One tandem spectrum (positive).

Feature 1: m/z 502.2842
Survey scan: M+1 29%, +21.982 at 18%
strong (>30%): 44.0481 [C2H6N+] 55.0532 [C4H7+] 57.0317 159.0735 203.1769 [C15H23+] 299.0790 327.0759 361.2669 [C18H37N2O5+] 403.1588 462.1109
Assignment: Tentative composition C22H40N5O8+. This spectrum alone may not be enough to confirm it. (p = 0.57). Eluted at 793 s. Collision energy 20.

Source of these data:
Species: Homo sapiens
Instrument: Bruker TIMS tof MS
Preparation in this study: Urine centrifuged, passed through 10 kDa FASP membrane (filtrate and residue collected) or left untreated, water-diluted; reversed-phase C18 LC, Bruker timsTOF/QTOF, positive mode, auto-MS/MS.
Sample: extract: untreated raw urine; material: urine; factor: Metabolite peak Area; sample source: Urine; chromatography: Reversed phase; Bruker Intensity Solo 1.8 C18-2 (2.1 × 100 mm 1.8 μm 90 Å)
Study: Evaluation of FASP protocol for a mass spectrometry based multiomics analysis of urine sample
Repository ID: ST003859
